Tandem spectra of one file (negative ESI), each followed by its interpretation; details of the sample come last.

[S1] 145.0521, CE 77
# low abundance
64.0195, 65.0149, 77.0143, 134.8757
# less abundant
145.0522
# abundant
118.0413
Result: The ion is C7H5N4-. A better scan would help confirm this. Confidence 0.96. Eluted at 0.3 min.
Peak formulas, by exact mass: 145.0522 = C7H5N4- (precursor); 118.0413 = C6H4N3-; 77.0143 = C4HN2-; 65.0149 = C3HN2-; 64.0195 = C4H2N-

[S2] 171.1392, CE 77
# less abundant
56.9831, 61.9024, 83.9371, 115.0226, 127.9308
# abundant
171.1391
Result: The ion is C10H19O2-. The spectrum may be mixed. Eluted at 0.3 min.

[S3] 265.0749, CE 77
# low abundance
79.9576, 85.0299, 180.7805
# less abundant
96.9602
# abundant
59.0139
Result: Likely formula C10H18O6S ([M-H]-, ion C10H17O6S-). A better scan would help confirm this. Confidence 0.79. Eluted at 0.4 min.
Peak formulas, by exact mass: 96.9602 = HO4S-; 85.0299 = C4H5O2-; 59.0139 = C2H3O2-

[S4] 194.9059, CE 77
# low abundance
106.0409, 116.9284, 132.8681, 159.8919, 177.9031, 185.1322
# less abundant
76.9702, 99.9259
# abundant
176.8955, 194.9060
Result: Reads as inorganic or metal-containing ion. Confidence 0.80. Eluted at 0.3 min.

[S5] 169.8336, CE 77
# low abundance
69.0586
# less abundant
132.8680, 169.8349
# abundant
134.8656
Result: Reads as inorganic or metal-containing ion. A better scan would help confirm this. Confidence 0.78. Eluted at 0.4 min.

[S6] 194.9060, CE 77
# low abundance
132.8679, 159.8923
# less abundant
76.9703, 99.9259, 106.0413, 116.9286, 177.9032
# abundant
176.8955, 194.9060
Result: Reads as inorganic or metal-containing ion. Confidence 0.80. Eluted at 0.4 min.

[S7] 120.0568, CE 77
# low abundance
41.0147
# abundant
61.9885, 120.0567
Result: The ion is C6H6N3-. A better scan would help confirm this. Eluted at 0.3 min.

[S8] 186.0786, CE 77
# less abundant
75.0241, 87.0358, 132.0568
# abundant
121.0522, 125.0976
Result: Likely formula C9H9N5 ([M-H]-, ion C9H8N5-). Confidence 0.70. Eluted at 0.5 min.
Possible structures for C9H9N5 [M-H]- (probability): 1,2-dihydro-[1,3,5]triazino[1,2-a]benzimidazol-2-amine, NC1N=Cn2c(nc3ccccc32)N1, p=14%; not listed, p=86%
Peak formulas, by exact mass: 132.0568 = C7H6N3-; 121.0522 = C5H5N4-

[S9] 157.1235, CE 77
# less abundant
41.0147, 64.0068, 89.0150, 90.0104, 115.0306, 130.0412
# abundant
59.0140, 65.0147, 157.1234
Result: Likely formula C9H18O2 ([M-H]-, ion C9H17O2-). Some main peaks are unassigned, so the spectrum may be mixed. The spectrum may be mixed. Eluted at 0.4 min.

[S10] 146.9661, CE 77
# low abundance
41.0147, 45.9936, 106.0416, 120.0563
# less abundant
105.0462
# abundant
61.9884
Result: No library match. No confident formula. The spectrum may be mixed. Eluted at 0.3 min.

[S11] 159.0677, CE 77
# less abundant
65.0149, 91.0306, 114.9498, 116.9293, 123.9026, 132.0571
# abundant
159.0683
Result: Likely formula C8H8N4 ([M-H]-, ion C8H7N4-). A better scan would help confirm this. Confidence 0.72. Eluted at 0.4 min.
Peak formulas, by exact mass: 159.0683 = C8H7N4- (precursor); 132.0571 = C7H6N3-; 91.0306 = C5H3N2-; 65.0149 = C3HN2-

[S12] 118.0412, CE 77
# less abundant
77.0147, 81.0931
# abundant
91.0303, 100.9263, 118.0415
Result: Likely formula C6H5N3 ([M-H]-, ion C6H4N3-). Eluted at 0.4 min.

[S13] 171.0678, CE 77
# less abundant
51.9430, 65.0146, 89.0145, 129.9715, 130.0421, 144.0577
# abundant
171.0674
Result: Likely formula C9H8N4 ([M-H]-, ion C9H7N4-). A better scan would help confirm this. Confidence 0.84. Eluted at 0.5 min.
Peak formulas, by exact mass: 171.0674 = C9H7N4- (precursor); 144.0577 = C8H6N3-; 130.0421 = C7H4N3-; 65.0146 = C3HN2-

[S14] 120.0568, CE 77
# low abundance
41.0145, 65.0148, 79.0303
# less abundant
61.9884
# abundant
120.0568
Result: The ion is C6H6N3-. Eluted at 0.4 min.

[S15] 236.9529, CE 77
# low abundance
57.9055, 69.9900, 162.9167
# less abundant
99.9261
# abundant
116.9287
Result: Reads as metal adduct ion. Confidence 0.53. Eluted at 0.4 min.

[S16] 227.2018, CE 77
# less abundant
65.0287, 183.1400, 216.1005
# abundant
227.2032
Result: Likely formula C14H28O2 ([M-H]-, ion C14H27O2-). Eluted at 0.4 min.

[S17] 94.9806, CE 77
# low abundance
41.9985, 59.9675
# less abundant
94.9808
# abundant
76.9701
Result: Likely formula CH4O3S ([M-H]-, ion CH3O3S-). A better scan would help confirm this. Confidence 0.72. Eluted at 0.4 min.
Possible structures for CH4O3S [M-H]- (probability): Methanesulfonic acid, CS(=O)(=O)O, p=29%; C=S(=O)(O)O, p=5%; hydroxymethanesulfinic acid, O=S(O)CO, p=3%; not listed, p=63%
Peak formulas, by exact mass: 94.9808 = CH3O3S- (precursor); 76.9701 = CHO2S-

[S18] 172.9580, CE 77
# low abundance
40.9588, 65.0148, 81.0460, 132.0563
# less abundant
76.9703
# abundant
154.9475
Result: Ion formula probably C2H5O5S2-. A better scan would help confirm this. Confidence 0.70. Eluted at 0.4 min.
Peak formulas, by exact mass: 154.9475 = C2H3O4S2-; 76.9703 = CHO2S-

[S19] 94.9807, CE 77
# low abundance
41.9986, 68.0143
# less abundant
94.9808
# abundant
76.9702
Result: Likely formula CH4O3S ([M-H]-, ion CH3O3S-). A better scan would help confirm this. Confidence 0.77. Eluted at 0.3 min.
Possible structures for CH4O3S [M-H]- (probability): Methanesulfonic acid, CS(=O)(=O)O, p=29%; C=S(=O)(O)O, p=4%; not listed, p=67%
Peak formulas, by exact mass: 94.9808 = CH3O3S- (precursor); 76.9702 = CHO2S-

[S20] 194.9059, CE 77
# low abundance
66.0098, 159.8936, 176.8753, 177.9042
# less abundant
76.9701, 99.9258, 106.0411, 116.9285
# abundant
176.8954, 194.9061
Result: Reads as inorganic or metal-containing ion. Confidence 0.80. Eluted at 0.3 min.

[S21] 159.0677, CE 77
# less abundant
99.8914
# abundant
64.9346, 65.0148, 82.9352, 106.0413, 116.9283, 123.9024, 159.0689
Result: Ion formula probably C8H7N4-. A better scan would help confirm this. Some main peaks are unassigned, so the spectrum may be mixed. The spectrum may be mixed. Eluted at 0.3 min.

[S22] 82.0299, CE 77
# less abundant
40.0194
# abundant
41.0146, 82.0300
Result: Ion formula probably C4H4NO-. A better scan would help confirm this. The spectrum may be mixed. Eluted at 0.4 min.

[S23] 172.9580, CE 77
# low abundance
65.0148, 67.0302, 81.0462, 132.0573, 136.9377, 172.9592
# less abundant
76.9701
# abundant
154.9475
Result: The ion is C2H5O5S2-. A better scan would help confirm this. Confidence 0.91. Eluted at 0.3 min.
Peak formulas, by exact mass: 172.9592 = C2H5O5S2- (precursor); 154.9475 = C2H3O4S2-; 136.9377 = C2HO3S2-; 76.9701 = CHO2S-

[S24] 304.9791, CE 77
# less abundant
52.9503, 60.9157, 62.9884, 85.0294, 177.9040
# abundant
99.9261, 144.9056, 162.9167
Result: Reads as inorganic or metal-containing ion. Confidence 0.80. Eluted at 0.3 min.

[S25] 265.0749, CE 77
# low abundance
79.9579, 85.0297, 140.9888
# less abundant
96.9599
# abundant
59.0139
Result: Likely formula C10H18O6S ([M-H]-, ion C10H17O6S-). A better scan would help confirm this. Confidence 0.74. Eluted at 0.4 min.
Peak formulas, by exact mass: 96.9599 = HO4S-; 85.0297 = C4H5O2-; 59.0139 = C2H3O2-

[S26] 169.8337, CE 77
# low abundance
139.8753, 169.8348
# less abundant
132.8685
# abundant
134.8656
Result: Reads as inorganic or metal-containing ion. A better scan would help confirm this. Confidence 0.78. Eluted at 0.4 min.

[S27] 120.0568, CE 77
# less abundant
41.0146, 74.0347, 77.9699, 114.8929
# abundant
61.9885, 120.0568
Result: The ion is C6H6N3-. A better scan would help confirm this. Eluted at 0.4 min.

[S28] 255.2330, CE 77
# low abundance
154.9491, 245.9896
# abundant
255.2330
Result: The ion is C16H31O2-. A better scan would help confirm this. Eluted at 0.4 min.

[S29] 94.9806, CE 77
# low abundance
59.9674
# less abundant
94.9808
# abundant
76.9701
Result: Likely formula CH4O3S ([M-H]-, ion CH3O3S-). A better scan would help confirm this. Confidence 0.72. Eluted at 0.4 min.
Possible structures for CH4O3S [M-H]- (probability): Methanesulfonic acid, CS(=O)(=O)O, p=29%; C=S(=O)(O)O, p=5%; hydroxymethanesulfinic acid, O=S(O)CO, p=3%; not listed, p=63%
Peak formulas, by exact mass: 94.9808 = CH3O3S- (precursor); 76.9701 = CHO2S-

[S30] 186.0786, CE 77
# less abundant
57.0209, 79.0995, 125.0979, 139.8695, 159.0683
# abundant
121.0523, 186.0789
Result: Ion formula probably C9H8N5-. Confidence 0.61. Eluted at 0.4 min.
Peak formulas, by exact mass: 186.0789 = C9H8N5- (precursor); 159.0683 = C8H7N4-; 121.0523 = C5H5N4-

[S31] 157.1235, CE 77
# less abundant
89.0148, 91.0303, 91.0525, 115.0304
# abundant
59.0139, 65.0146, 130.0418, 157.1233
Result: Likely formula C9H18O2 ([M-H]-, ion C9H17O2-). Some main peaks are unassigned, so the spectrum may be mixed. The spectrum may be mixed. Eluted at 0.3 min.

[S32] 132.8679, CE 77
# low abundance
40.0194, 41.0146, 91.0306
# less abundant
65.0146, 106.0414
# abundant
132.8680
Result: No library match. No confident formula. Eluted at 0.5 min.

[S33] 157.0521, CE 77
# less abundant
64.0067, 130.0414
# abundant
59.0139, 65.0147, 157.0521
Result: Ion formula probably C8H5N4-. Confidence 0.65. The spectrum may be mixed. Eluted at 0.3 min.
Possible structures for C8H6N4 [M-H]- (probability): butane-1,1,4,4-tetracarbonitrile, N#CC(C#N)CCC(C#N)C#N, p=9%; 1H-benzimidazol-2-ylcyanamide, N#CNc1nc2ccccc2[nH]1, p=7%; 5,6-dimethylpyrazine-2,3-dicarbonitrile, Cc1nc(C#N)c(C#N)nc1C, p=6%; 2,2'-Bipyrimidine, c1cnc(-c2ncccn2)nc1, p=4%; quinoxaline-2,3-diimine, N=C1N=c2ccccc2=NC1=N, p=3%; not listed, p=71%
Peak formulas, by exact mass: 157.0521 = C8H5N4- (precursor); 130.0414 = C7H4N3-; 65.0147 = C3HN2-; 64.0067 = C3N2-•

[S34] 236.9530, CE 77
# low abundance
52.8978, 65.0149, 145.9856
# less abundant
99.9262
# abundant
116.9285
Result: Reads as inorganic or metal-containing ion. A better scan would help confirm this. Confidence 0.78. Eluted at 0.3 min.

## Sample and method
Mass spectrometer: Thermo Orbitrap Exploris 240
Run type: pooled QC
Sample: material: Bacterial cells
Title: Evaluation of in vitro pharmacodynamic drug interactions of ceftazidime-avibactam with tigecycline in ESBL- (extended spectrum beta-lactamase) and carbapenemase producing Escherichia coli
